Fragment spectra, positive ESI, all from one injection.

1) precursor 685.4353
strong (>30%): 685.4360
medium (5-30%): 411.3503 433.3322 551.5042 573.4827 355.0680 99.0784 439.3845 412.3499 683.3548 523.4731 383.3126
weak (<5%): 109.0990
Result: Composition C42H63NaO4P+; not identified further. Another ion of the same compound would help confirm this. RT 10.8 min.

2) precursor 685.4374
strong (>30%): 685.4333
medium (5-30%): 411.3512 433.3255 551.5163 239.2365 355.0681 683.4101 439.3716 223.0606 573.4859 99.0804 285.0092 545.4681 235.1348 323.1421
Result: Composition C42H63NaO4P+; not identified further. Another ion of the same compound would help confirm this. RT 10.8 min.

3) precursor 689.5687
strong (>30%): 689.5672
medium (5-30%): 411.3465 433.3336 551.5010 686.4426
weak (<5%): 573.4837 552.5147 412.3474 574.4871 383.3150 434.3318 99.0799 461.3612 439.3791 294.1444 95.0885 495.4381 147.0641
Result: Fragments: 573.4837 C35H66NaO4+, 551.5010 C33H68NaO4+, 461.3612 C27H50NaO4+, 411.3465 C25H47O4+, 383.3150 C23H43O4+, 99.0799 C6H11O+. Best ion formula, uncertain: C41H78NaO6+. RT 10.8 min.

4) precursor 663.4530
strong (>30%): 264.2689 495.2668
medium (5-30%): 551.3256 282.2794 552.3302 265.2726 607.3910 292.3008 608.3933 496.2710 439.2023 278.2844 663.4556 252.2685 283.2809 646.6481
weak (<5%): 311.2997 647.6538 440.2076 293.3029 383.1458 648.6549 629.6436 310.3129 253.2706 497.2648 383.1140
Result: Neutral losses: C4H8 to 607.3910. Composition C42H64O4P+; not identified further. A better scan would help confirm this. Some main peaks are unassigned, so the spectrum may be mixed. RT 11.0 min.

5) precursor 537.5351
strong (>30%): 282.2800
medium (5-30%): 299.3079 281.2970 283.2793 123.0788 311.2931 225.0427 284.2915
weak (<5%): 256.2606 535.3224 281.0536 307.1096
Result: Best ion formula, uncertain: C34H69N2O2+. This spectrum alone may not be enough to confirm it. RT 11.1 min.
Possible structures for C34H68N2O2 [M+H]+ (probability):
N-[2-(hexadecanoylamino)ethyl]hexadecanamide, CCCCCCCCCCCCCCCC(=O)NCCNC(=O)CCCCCCCCCCCCCCC: 30%
none of these: 70%

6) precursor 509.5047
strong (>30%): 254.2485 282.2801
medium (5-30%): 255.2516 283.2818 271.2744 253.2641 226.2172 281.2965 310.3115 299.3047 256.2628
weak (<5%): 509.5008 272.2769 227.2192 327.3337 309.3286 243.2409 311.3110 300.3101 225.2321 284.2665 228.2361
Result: Main product ions: 282.2801 C18H36NO+, 254.2485 C16H32NO+. Tentatively N-[2-(tetradecanoylamino)ethyl]hexadecanamide, CCCCCCCCCCCCCCCC(=O)NCCNC(=O)CCCCCCCCCCCCC or a related isomer (C32H64N2O2, [M+H]+). RT 11.1 min.
Possible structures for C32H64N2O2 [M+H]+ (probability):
N-[2-(tetradecanoylamino)ethyl]hexadecanamide, CCCCCCCCCCCCCCCC(=O)NCCNC(=O)CCCCCCCCCCCCC: 50%
none of these: 50%

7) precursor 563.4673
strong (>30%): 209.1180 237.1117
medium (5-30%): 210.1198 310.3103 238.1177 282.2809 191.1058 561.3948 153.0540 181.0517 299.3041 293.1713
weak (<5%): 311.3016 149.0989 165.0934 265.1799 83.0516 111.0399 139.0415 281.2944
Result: Best ion formula, uncertain: C35H63O5+. Another ion of the same compound would help confirm this. RT 11.5 min.

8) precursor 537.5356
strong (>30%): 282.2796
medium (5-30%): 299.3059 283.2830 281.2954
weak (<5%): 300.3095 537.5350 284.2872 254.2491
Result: Assigned ions: 299.3059 C18H39N2O+, 282.2796 C18H36NO+. Tentatively N-[2-(hexadecanoylamino)ethyl]hexadecanamide, CCCCCCCCCCCCCCCC(=O)NCCNC(=O)CCCCCCCCCCCCCCC or a related isomer (C34H68N2O2, [M+H]+). RT 11.9 min.
Possible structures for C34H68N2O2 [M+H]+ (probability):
N-[2-(hexadecanoylamino)ethyl]hexadecanamide, CCCCCCCCCCCCCCCC(=O)NCCNC(=O)CCCCCCCCCCCCCCC: 68%
none of these: 32%

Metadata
Mass spectrometer: maXis
Sample metadata: blank injection
Material: food
Method: C18 RP-UPLC, Bruker maXis Impact QTOF
Extract: ethanol
Dataset: ONR - Human Diet - QTOF
